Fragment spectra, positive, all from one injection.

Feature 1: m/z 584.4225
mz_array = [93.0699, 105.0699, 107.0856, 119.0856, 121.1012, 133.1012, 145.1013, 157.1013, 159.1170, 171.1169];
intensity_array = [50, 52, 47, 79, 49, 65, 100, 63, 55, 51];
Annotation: Low-mass fragments fit 171.1169 C13H15+, 159.1170 C12H15+, 157.1013 C12H13+, 145.1013 C11H13+, 133.1012 C10H13+, 121.1012 C9H13+, 119.0856 C9H11+, 107.0856 C8H11+, 105.0699 C8H9+, 93.0699 C7H9+. No formula scored well. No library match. Retention time: 350 s.

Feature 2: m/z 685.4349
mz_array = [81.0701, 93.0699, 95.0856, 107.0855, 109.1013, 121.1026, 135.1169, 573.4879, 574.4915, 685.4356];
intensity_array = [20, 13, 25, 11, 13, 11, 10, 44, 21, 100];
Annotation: Best ion formula, uncertain: C42H63NaO4P+. Class: Organic phosphoric acids and derivatives. This ion alone may not settle the call. Estimated probability 0.89. Retention time: 350 s.
Peaks:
- 685.4356 = C42H63NaO4P+ precursor
- 135.1169 = C10H15+
- 109.1013 = C8H13+
- 107.0855 = C8H11+
- 95.0856 = C7H11+
- 93.0699 = C7H9+
- 81.0701 = C6H9+

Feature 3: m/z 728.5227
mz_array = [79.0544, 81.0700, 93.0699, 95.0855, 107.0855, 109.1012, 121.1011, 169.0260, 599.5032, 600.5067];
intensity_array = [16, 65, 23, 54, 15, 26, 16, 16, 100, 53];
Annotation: [M+NH4]+ of C40H71O8P; probably CCCCCC=CCC=CCCCCCCCC(=O)OCC(COP(=O)(O)OC)OC(=O)CCCCCCCC=CCC=CCCCCC or a near isomer. Estimated probability 0.72. Retention time: 351 s.
Peaks:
- 599.5032 = C39H67O4+
- 169.0260 = C4H10O5P+
- 121.1011 = C9H13+
- 109.1012 = C8H13+
- 107.0855 = C8H11+
- 95.0855 = C7H11+
- 93.0699 = C7H9+
- 81.0700 = C6H9+
- 79.0544 = C6H7+
Chance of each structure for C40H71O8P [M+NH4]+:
- CCCCCC=CCC=CCCCCCCCC(=O)OCC(COP(=O)(O)OC)OC(=O)CCCCCCCC=CCC=CCCCCC (72%)
- CCC=CCC=CCC=CCCCCCCCCCC(=O)OC(COC(=O)CCCCCCCC=CCCCCCC)COP(=O)(O)OC (3%)
- other (25%)

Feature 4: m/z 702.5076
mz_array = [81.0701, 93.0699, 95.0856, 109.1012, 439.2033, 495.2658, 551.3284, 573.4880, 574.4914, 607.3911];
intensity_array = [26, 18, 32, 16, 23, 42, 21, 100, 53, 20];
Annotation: Best ion formula, uncertain: C38H73NO8P+. Estimated probability 0.68. Retention time: 354 s.
Peaks:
- 573.4880 = C37H65O4+
- 109.1012 = C8H13+
- 95.0856 = C7H11+
- 93.0699 = C7H9+
- 81.0701 = C6H9+
Chance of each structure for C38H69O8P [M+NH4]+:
- CCC=CCC=CCC=CCCCCCCCC(=O)OC(COC(=O)CCCCCCCCCCCCCCC)COP(=O)(O)OC (13%)
- other (87%)

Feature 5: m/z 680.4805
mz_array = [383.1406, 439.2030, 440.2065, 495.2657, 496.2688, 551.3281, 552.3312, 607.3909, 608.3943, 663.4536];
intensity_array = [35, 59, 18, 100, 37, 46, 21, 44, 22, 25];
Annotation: Likely Tris(2,4-di-tert-butylphenyl)phosphate, CC(C)(C)c1ccc(OP(=O)(Oc2ccc(C(C)(C)C)cc2C(C)(C)C)Oc2ccc(C(C)(C)C)cc2C(C)(C)C)c(C(C)(C)C)c1 (C42H63O4P, [M+NH4]+). Class: Organic phosphoric acids and derivatives. Estimated probability 0.86. Retention time: 355 s.
Peaks:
- 663.4536 = C42H64O4P+ (NH3 lost)
- 607.3909 = C38H56O4P+ (C4H11N lost)
- 551.3281 = C34H48O4P+
- 495.2657 = C30H40O4P+
- 439.2030 = C26H32O4P+
- 383.1406 = C22H24O4P+
Chance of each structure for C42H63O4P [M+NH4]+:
- Tris(2,4-di-tert-butylphenyl)phosphate, CC(C)(C)c1ccc(OP(=O)(Oc2ccc(C(C)(C)C)cc2C(C)(C)C)Oc2ccc(C(C)(C)C)cc2C(C)(C)C)c(C(C)(C)C)c1 (86%)
- other (14%)

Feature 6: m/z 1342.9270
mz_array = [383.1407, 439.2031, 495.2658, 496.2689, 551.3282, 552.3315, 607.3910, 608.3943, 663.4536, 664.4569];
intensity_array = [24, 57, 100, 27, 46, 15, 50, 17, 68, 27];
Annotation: Best ion formula, uncertain: C84H130NO8P2+. This ion alone may not settle the call. Much of the strong signal is not assigned to this ion. Retention time: 356 s.

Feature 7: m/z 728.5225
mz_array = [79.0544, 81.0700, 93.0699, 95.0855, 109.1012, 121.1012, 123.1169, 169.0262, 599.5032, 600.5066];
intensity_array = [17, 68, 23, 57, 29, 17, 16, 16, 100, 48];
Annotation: [M+NH4]+ of C40H71O8P; probably CCCCCC=CCC=CCCCCCCCC(=O)OCC(COP(=O)(O)OC)OC(=O)CCCCCCCC=CCC=CCCCCC or a near isomer. Estimated probability 0.72. Retention time: 357 s.
Peaks:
- 599.5032 = C39H67O4+
- 169.0262 = C4H10O5P+
- 123.1169 = C9H15+
- 121.1012 = C9H13+
- 109.1012 = C8H13+
- 95.0855 = C7H11+
- 93.0699 = C7H9+
- 81.0700 = C6H9+
- 79.0544 = C6H7+
Chance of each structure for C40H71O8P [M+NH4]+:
- CCCCCC=CCC=CCCCCCCCC(=O)OCC(COP(=O)(O)OC)OC(=O)CCCCCCCC=CCC=CCCCCC (72%)
- CCC=CCC=CCC=CCCCCCCCCCC(=O)OC(COC(=O)CCCCCCCC=CCCCCCC)COP(=O)(O)OC (3%)
- other (25%)

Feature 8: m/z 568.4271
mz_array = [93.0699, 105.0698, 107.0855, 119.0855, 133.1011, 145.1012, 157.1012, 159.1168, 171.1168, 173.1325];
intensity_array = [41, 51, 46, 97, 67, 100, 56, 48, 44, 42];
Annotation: Low-mass fragments fit 173.1325 C13H17+, 171.1168 C13H15+, 159.1168 C12H15+, 157.1012 C12H13+, 145.1012 C11H13+, 133.1011 C10H13+, 119.0855 C9H11+, 107.0855 C8H11+, 105.0698 C8H9+, 93.0699 C7H9+. No formula scored well. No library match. Retention time: 358 s.

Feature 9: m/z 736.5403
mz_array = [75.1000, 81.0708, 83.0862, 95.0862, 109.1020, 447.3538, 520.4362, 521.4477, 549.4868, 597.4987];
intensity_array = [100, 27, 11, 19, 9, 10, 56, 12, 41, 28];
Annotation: Low-mass fragments fit 109.1020 C8H13+, 95.0862 C7H11+, 83.0862 C6H11+, 81.0708 C6H9+. No formula scored well. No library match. Retention time: 358 s.

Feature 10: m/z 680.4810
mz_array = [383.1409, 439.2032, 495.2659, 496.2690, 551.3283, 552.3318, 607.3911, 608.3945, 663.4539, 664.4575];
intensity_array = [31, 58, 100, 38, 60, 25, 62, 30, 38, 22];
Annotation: Likely Tris(2,4-di-tert-butylphenyl)phosphate, CC(C)(C)c1ccc(OP(=O)(Oc2ccc(C(C)(C)C)cc2C(C)(C)C)Oc2ccc(C(C)(C)C)cc2C(C)(C)C)c(C(C)(C)C)c1 (C42H63O4P, [M+NH4]+). Class: Organic phosphoric acids and derivatives. Estimated probability 0.86. Retention time: 360 s.
Peaks:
- 664.4575 = C42H65O4P+•
- 663.4539 = C42H64O4P+ (NH3 lost)
- 607.3911 = C38H56O4P+ (C4H11N lost)
- 551.3283 = C34H48O4P+
- 495.2659 = C30H40O4P+
- 439.2032 = C26H32O4P+
- 383.1409 = C22H24O4P+
Chance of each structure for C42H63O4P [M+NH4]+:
- Tris(2,4-di-tert-butylphenyl)phosphate, CC(C)(C)c1ccc(OP(=O)(Oc2ccc(C(C)(C)C)cc2C(C)(C)C)Oc2ccc(C(C)(C)C)cc2C(C)(C)C)c(C(C)(C)C)c1 (86%)
- other (14%)

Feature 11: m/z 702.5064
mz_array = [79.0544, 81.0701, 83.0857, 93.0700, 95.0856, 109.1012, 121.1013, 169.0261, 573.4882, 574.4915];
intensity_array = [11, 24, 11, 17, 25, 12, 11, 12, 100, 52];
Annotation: Best ion formula, uncertain: C38H73NO8P+. Estimated probability 0.68. Retention time: 360 s.
Peaks:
- 573.4882 = C37H65O4+
- 169.0261 = C4H10O5P+
- 121.1013 = C9H13+
- 109.1012 = C8H13+
- 95.0856 = C7H11+
- 93.0700 = C7H9+
- 83.0857 = C6H11+
- 81.0701 = C6H9+
- 79.0544 = C6H7+
Chance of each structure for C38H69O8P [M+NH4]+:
- CCC=CCC=CCC=CCCCCCCCC(=O)OC(COC(=O)CCCCCCCCCCCCCCC)COP(=O)(O)OC (13%)
- other (87%)

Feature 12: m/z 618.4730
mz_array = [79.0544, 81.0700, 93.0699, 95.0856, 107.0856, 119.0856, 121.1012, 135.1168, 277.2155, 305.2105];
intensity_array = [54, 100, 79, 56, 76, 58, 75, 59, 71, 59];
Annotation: Best ion formula, uncertain: C37H64NO6+. Estimated probability 0.57. Retention time: 360 s.
Peaks:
- 305.2105 = C19H29O3+
- 277.2155 = C18H29O2+
- 135.1168 = C10H15+
- 121.1012 = C9H13+
- 119.0856 = C9H11+
- 107.0856 = C8H11+
- 95.0856 = C7H11+
- 93.0699 = C7H9+
- 81.0700 = C6H9+
- 79.0544 = C6H7+

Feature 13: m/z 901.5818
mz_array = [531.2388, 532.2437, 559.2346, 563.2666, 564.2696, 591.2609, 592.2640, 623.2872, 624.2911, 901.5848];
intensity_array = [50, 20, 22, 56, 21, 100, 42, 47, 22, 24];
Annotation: Best ion formula, uncertain: C56H77N4O6+. This scan alone may not settle the call. Estimated probability 0.72. Retention time: 361 s.
Peaks:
- 901.5848 = C56H77N4O6+ precursor
- 623.2872 = C36H39N4O6+
- 591.2609 = C35H35N4O5+
- 563.2666 = C34H35N4O4+
- 559.2346 = C34H31N4O4+
- 531.2388 = C33H31N4O3+
Chance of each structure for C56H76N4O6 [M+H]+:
- C=CC1=C(C)C2=NC1=CC1=NC(=CC3=C(C)C4=C(O)C(OC)(C(=O)OC)C(=C5NC(=C2)C(C)C5CCC(=O)OCC=C(C)CCCC(C)CCCC(C)CCCC(C)C)C4=N3)C(CC)=C1C (12%)
- other (88%)

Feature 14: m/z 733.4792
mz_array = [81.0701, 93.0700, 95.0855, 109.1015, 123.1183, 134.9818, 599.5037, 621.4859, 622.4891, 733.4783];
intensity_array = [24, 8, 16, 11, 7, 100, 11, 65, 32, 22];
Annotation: Tentatively CCCCCC=CCC=CCCCCCCCC(=O)OCC(COP(=O)(O)OC)OC(=O)CCCCCCCC=CCC=CCCCCC or a related isomer (C40H71O8P, [M+Na]+). This scan alone may not settle the call. Estimated probability 0.58. Retention time: 362 s.
Peaks:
- 733.4783 = C40H71NaO8P+ precursor
- 134.9818 = CH5NaO4P+
- 109.1015 = C8H13+
- 95.0855 = C7H11+
- 93.0700 = C7H9+
- 81.0701 = C6H9+
Chance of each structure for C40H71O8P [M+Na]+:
- CCCCCC=CCC=CCCCCCCCC(=O)OCC(COP(=O)(O)OC)OC(=O)CCCCCCCC=CCC=CCCCCC (58%)
- CCC=CCC=CCC=CCCCCCCCCCC(=O)OC(COC(=O)CCCCCCCC=CCCCCCC)COP(=O)(O)OC (3%)
- other (39%)

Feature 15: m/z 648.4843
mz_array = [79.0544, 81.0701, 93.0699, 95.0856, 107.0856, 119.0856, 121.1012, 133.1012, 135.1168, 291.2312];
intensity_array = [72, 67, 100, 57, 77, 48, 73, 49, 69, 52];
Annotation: Formula candidates: C38H66NO7+ 0.51. Assuming C38H66NO7+: assigned ions: 291.2312 C19H31O2+, 135.1168 C10H15+, 133.1012 C10H13+, 121.1012 C9H13+, 119.0856 C9H11+, 107.0856 C8H11+, 95.0856 C7H11+, 93.0699 C7H9+, 81.0701 C6H9+, 79.0544 C6H7+. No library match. Retention time: 363 s.

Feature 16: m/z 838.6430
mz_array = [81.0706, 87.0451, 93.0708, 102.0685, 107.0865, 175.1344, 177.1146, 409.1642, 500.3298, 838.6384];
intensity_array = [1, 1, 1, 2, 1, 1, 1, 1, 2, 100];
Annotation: Probably HexCer 40:1;O4, C46H89NO10, as [M+Na]+. This ion alone may not settle the call. Estimated probability 0.72. Retention time: 363 s.
Peaks:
- 838.6384 = C46H89NNaO10+ precursor
- 107.0865 = C8H11+
- 93.0708 = C7H9+
- 87.0451 = C4H7O2+
- 81.0706 = C6H9+

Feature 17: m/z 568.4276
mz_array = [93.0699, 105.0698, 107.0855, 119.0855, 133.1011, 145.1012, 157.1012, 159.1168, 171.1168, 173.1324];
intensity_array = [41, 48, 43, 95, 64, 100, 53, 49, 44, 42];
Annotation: Low-mass fragments fit 173.1324 C13H17+, 171.1168 C13H15+, 159.1168 C12H15+, 157.1012 C12H13+, 145.1012 C11H13+, 133.1011 C10H13+, 119.0855 C9H11+, 107.0855 C8H11+, 105.0698 C8H9+, 93.0699 C7H9+. Formula candidates: C36H59NO2P+ 0.09. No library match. Retention time: 363 s.

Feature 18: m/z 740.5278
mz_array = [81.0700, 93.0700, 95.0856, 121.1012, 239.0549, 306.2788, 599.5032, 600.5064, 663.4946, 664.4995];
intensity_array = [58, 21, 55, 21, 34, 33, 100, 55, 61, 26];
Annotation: Best ion formula, uncertain: C41H75NO8P+. Class: Glycerophospholipids. Estimated probability 0.59. Retention time: 364 s.
Peaks:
- 663.4946 = C36H72O8P+ (C5H3N lost)
- 599.5032 = C39H67O4+
- 306.2788 = C20H36NO+
- 121.1012 = C9H13+
- 95.0856 = C7H11+
- 93.0700 = C7H9+
- 81.0700 = C6H9+

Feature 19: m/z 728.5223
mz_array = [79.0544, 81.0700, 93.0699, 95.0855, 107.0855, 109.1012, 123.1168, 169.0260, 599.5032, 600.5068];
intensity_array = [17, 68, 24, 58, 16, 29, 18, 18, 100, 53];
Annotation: [M+NH4]+ of C40H71O8P; probably CCCCCC=CCC=CCCCCCCCC(=O)OCC(COP(=O)(O)OC)OC(=O)CCCCCCCC=CCC=CCCCCC or a near isomer. Estimated probability 0.72. Retention time: 365 s.
Peaks:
- 599.5032 = C39H67O4+
- 169.0260 = C4H10O5P+
- 123.1168 = C9H15+
- 109.1012 = C8H13+
- 107.0855 = C8H11+
- 95.0855 = C7H11+
- 93.0699 = C7H9+
- 81.0700 = C6H9+
- 79.0544 = C6H7+
Chance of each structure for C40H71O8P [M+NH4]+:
- CCCCCC=CCC=CCCCCCCCC(=O)OCC(COP(=O)(O)OC)OC(=O)CCCCCCCC=CCC=CCCCCC (72%)
- CCC=CCC=CCC=CCCCCCCCCCC(=O)OC(COC(=O)CCCCCCCC=CCCCCCC)COP(=O)(O)OC (3%)
- other (25%)

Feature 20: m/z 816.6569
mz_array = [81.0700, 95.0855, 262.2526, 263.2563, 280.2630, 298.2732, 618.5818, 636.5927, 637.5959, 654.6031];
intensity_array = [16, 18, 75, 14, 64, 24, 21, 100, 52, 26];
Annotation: C46H90NO10+; most likely C46H89NO10 as [M+H]+. No structure assigned. Estimated probability 0.85. Retention time: 365 s.
Peaks:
- 654.6031 = C40H80NO5+
- 637.5959 = C44H77O2+
- 636.5927 = C40H78NO4+
- 618.5818 = C40H76NO3+
- 298.2732 = C18H36NO2+
- 280.2630 = C18H34NO+
- 262.2526 = C18H32N+
- 95.0855 = C7H11+
- 81.0700 = C6H9+

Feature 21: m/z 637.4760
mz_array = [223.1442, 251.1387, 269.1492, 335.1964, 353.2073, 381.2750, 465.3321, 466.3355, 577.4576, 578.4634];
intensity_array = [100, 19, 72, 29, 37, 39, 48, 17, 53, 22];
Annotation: Neutral losses: C2H4O2 to 577.4576. No formula scored well. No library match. Retention time: 366 s.

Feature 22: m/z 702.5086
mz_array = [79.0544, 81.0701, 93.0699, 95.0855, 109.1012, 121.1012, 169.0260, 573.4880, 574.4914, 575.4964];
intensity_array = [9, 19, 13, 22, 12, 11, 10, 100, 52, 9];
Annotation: Best ion formula, uncertain: C38H73NO8P+. Estimated probability 0.68. Retention time: 366 s.
Peaks:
- 573.4880 = C37H65O4+
- 169.0260 = C4H10O5P+
- 121.1012 = C9H13+
- 109.1012 = C8H13+
- 95.0855 = C7H11+
- 93.0699 = C7H9+
- 81.0701 = C6H9+
- 79.0544 = C6H7+

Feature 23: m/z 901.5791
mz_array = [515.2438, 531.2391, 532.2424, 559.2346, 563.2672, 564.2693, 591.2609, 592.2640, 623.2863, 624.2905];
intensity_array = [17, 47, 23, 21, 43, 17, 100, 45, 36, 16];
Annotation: C56H77N4O6+; most likely C56H76N4O6 as [M+H]+. No structure assigned. Estimated probability 0.74. Retention time: 366 s.
Peaks:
- 623.2863 = C36H39N4O6+
- 591.2609 = C35H35N4O5+
- 563.2672 = C34H35N4O4+
- 559.2346 = C34H31N4O4+
- 531.2391 = C33H31N4O3+
Chance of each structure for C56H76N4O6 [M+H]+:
- C=CC1=C(C)C2=NC1=CC1=NC(=CC3=C(C)C4=C(O)C(OC)(C(=O)OC)C(=C5NC(=C2)C(C)C5CCC(=O)OCC=C(C)CCCC(C)CCCC(C)CCCC(C)C)C4=N3)C(CC)=C1C (19%)
- other (81%)

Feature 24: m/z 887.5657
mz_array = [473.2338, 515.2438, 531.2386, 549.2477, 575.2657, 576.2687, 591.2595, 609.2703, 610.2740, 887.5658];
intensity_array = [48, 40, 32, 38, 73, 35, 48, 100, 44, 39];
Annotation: Best ion formula, uncertain: C55H75N4O6+. Class: Tetrapyrroles and derivatives. Estimated probability 0.58. Retention time: 367 s.
Peaks:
- 887.5658 = C55H75N4O6+ precursor
- 609.2703 = C35H37N4O6+
- 591.2595 = C35H35N4O5+
- 575.2657 = C35H35N4O4+
- 549.2477 = C33H33N4O4+
- 531.2386 = C33H31N4O3+
Chance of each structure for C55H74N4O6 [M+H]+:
- Bacteriochlorophyll B, CC=C1c2cc3[nH]c4c(c3C)C(=O)C(C(=O)OC)c4c3nc(cc4[nH]c(cc(n2)C1C)c(C(C)=O)c4C)C(C)C3CCC(=O)OCC=C(C)CCCC(C)CCCC(C)CCCC(C)C (20%)
- C=Cc1c2[nH]c(c1C)C=C1NC(=C3c4[nH]c(c(C)c4C(=O)C3C(=O)OC)C=c3[nH]c(c(C=O)c3CC)=C2)C(CCC(=O)OCC=C(C)CCCC(C)CCCC(C)CCCC(C)C)C1C (4%)
- other (76%)

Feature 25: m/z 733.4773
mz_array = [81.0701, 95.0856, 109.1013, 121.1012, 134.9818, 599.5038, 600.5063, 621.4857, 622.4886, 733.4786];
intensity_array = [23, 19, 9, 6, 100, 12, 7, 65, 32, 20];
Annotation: Tentatively CCCCCC=CCC=CCCCCCCCC(=O)OCC(COP(=O)(O)OC)OC(=O)CCCCCCCC=CCC=CCCCCC or a related isomer (C40H71O8P, [M+Na]+). This scan alone may not settle the call. Estimated probability 0.56. Retention time: 368 s.
Peaks:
- 733.4786 = C40H71NaO8P+ precursor
- 134.9818 = CH5NaO4P+
- 121.1012 = C9H13+
- 109.1013 = C8H13+
- 95.0856 = C7H11+
- 81.0701 = C6H9+
Chance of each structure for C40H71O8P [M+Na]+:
- CCCCCC=CCC=CCCCCCCCC(=O)OCC(COP(=O)(O)OC)OC(=O)CCCCCCCC=CCC=CCCCCC (56%)
- CCC=CCC=CCC=CCCCCCCCCCC(=O)OC(COC(=O)CCCCCCCC=CCCCCCC)COP(=O)(O)OC (3%)
- other (41%)

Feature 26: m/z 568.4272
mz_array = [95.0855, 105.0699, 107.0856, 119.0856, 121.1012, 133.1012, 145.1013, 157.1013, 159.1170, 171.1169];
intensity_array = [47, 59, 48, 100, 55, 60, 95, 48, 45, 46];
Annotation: Low-mass fragments fit 171.1169 C13H15+, 159.1170 C12H15+, 157.1013 C12H13+, 145.1013 C11H13+, 133.1012 C10H13+, 121.1012 C9H13+, 119.0856 C9H11+, 107.0856 C8H11+, 105.0699 C8H9+, 95.0855 C7H11+. No formula scored well. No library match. Retention time: 369 s.

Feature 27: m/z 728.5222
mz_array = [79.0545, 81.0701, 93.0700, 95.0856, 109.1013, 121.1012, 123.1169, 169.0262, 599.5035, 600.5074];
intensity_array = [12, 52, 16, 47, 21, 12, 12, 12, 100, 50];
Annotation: Best ion formula, uncertain: C40H75NO8P+. Estimated probability 0.85. Retention time: 371 s.
Peaks:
- 600.5074 = C35H71NO4P+
- 599.5035 = C39H67O4+
- 169.0262 = C4H10O5P+
- 123.1169 = C9H15+
- 121.1012 = C9H13+
- 109.1013 = C8H13+
- 95.0856 = C7H11+
- 93.0700 = C7H9+
- 81.0701 = C6H9+
- 79.0545 = C6H7+

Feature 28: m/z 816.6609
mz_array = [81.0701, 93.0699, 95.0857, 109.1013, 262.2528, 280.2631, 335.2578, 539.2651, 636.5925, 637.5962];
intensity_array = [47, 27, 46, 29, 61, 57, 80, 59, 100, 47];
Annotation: C46H90NO10+; most likely C46H89NO10 as [M+H]+. No structure assigned. This scan alone may not settle the call. Estimated probability 0.77. Retention time: 371 s.
Peaks:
- 636.5925 = C40H78NO4+
- 335.2578 = C21H35O3+
- 280.2631 = C18H34NO+
- 262.2528 = C18H32N+
- 109.1013 = C8H13+
- 95.0857 = C7H11+
- 93.0699 = C7H9+
- 81.0701 = C6H9+

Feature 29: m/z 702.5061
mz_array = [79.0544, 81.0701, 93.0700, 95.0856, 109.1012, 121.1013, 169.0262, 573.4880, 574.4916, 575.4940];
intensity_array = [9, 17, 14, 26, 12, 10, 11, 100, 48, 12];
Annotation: Best ion formula, uncertain: C38H73NO8P+. Estimated probability 0.68. Retention time: 372 s.
Peaks:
- 573.4880 = C37H65O4+
- 169.0262 = C4H10O5P+
- 121.1013 = C9H13+
- 109.1012 = C8H13+
- 95.0856 = C7H11+
- 93.0700 = C7H9+
- 81.0701 = C6H9+
- 79.0544 = C6H7+

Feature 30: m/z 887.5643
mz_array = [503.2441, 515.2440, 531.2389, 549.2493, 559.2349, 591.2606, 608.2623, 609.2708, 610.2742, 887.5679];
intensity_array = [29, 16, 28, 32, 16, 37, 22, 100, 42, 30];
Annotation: C55H75N4O6+; most likely C55H74N4O6 as [M+H]+. No structure assigned. Class: Tetrapyrroles and derivatives. This scan alone may not settle the call. Estimated probability 0.85. Retention time: 373 s.
Peaks:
- 887.5679 = C55H75N4O6+ precursor
- 609.2708 = C35H37N4O6+
- 608.2623 = C35H36N4O6+•
- 591.2606 = C35H35N4O5+
- 559.2349 = C34H31N4O4+
- 549.2493 = C33H33N4O4+
- 531.2389 = C33H31N4O3+
Chance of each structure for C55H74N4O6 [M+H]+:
- Bacteriochlorophyll B, CC=C1c2cc3[nH]c4c(c3C)C(=O)C(C(=O)OC)c4c3nc(cc4[nH]c(cc(n2)C1C)c(C(C)=O)c4C)C(C)C3CCC(=O)OCC=C(C)CCCC(C)CCCC(C)CCCC(C)C (15%)
- C=Cc1c2[nH]c(c1C)C=C1NC(=C3c4[nH]c(c(C)c4C(=O)C3C(=O)OC)C=c3[nH]c(c(C=O)c3CC)=C2)C(CCC(=O)OCC=C(C)CCCC(C)CCCC(C)CCCC(C)C)C1C (5%)
- C=CC1=C(C)C2=NC1=CC1=NC(=CC3=C(C)C4=C(O)C(C(=O)OC)C(=C5NC(=C2)C(C)C5CCC(=O)OCC=C(C)CCCC(C)CCCC(C)CCCC(C)C)C4=N3)C(CC)=C1OC (3%)
- other (77%)

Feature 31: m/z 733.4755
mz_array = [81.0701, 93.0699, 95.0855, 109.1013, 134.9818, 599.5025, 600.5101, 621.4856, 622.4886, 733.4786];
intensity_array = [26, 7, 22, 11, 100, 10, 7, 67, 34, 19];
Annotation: Tentatively CCCCCC=CCC=CCCCCCCCC(=O)OCC(COP(=O)(O)OC)OC(=O)CCCCCCCC=CCC=CCCCCC or a related isomer (C40H71O8P, [M+Na]+). Estimated probability 0.61. Retention time: 373 s.
Peaks:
- 733.4786 = C40H71NaO8P+ precursor
- 134.9818 = CH5NaO4P+
- 109.1013 = C8H13+
- 95.0855 = C7H11+
- 93.0699 = C7H9+
- 81.0701 = C6H9+
Chance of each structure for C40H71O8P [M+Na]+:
- CCCCCC=CCC=CCCCCCCCC(=O)OCC(COP(=O)(O)OC)OC(=O)CCCCCCCC=CCC=CCCCCC (61%)
- CCC=CCC=CCC=CCCCCCCCCCC(=O)OC(COC(=O)CCCCCCCC=CCCCCCC)COP(=O)(O)OC (4%)
- other (35%)

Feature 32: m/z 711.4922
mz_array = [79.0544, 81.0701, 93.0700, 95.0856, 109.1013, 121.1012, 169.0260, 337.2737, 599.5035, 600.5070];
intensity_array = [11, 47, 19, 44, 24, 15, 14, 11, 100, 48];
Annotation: Tentatively CCCCCC=CCC=CCCCCCCCC(=O)OCC(COP(=O)(O)OC)OC(=O)CCCCCCCC=CCC=CCCCCC or a related isomer (C40H71O8P, [M+H]+). Class: Glycerophospholipids. Estimated probability 0.56. Retention time: 375 s.
Peaks:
- 599.5035 = C39H67O4+
- 337.2737 = C21H37O3+
- 169.0260 = C4H10O5P+
- 121.1012 = C9H13+
- 109.1013 = C8H13+
- 95.0856 = C7H11+
- 93.0700 = C7H9+
- 81.0701 = C6H9+
- 79.0544 = C6H7+
Chance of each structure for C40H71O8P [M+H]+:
- CCCCCC=CCC=CCCCCCCCC(=O)OCC(COP(=O)(O)OC)OC(=O)CCCCCCCC=CCC=CCCCCC (56%)
- other (44%)

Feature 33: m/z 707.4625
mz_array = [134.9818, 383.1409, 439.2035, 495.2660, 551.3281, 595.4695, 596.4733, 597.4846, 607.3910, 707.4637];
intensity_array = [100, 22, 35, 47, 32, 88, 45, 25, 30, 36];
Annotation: Best ion formula, uncertain: C38H69NaO8P+. This scan alone may not settle the call. Estimated probability 0.77. Retention time: 375 s.
Peaks:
- 707.4637 = C38H69NaO8P+ precursor
- 597.4846 = C37H66NaO4+
- 134.9818 = CH5NaO4P+
Chance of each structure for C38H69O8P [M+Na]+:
- CCC=CCC=CCC=CCCCCCCCC(=O)OC(COC(=O)CCCCCCCCCCCCCCC)COP(=O)(O)OC (12%)
- CCCC=CCC=CCCCCCCCC(=O)OC(COC(=O)CCCCCCCC=CCCCCCCCC)COP(=O)(O)OC (4%)
- CCC=CCC=CCC=CCCCCCCCCCC(=O)OC(COC(=O)CCCCCCCCCCCCC)COP(=O)(O)OC (4%)
- other (80%)

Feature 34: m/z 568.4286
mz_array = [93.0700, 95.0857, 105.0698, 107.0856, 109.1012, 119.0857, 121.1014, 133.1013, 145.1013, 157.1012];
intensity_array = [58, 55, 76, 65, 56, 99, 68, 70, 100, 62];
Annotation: Low-mass fragments fit 157.1012 C12H13+, 145.1013 C11H13+, 133.1013 C10H13+, 121.1014 C9H13+, 119.0857 C9H11+, 109.1012 C8H13+, 107.0856 C8H11+, 105.0698 C8H9+, 95.0857 C7H11+, 93.0700 C7H9+. Formula candidates: C36H59NO2P+ 0.09. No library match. Retention time: 376 s.

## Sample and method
Organism or sample type: Zea mays
Instrument: Q-Exactive
Study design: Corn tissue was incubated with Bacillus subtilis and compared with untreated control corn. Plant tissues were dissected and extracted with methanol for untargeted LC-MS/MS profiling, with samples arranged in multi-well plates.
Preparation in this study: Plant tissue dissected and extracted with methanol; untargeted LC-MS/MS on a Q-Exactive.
Sample metadata: material: corn plant tissue; treatment: untreated control; extract: methanol
Study: Corn-Bacillus Interaction V
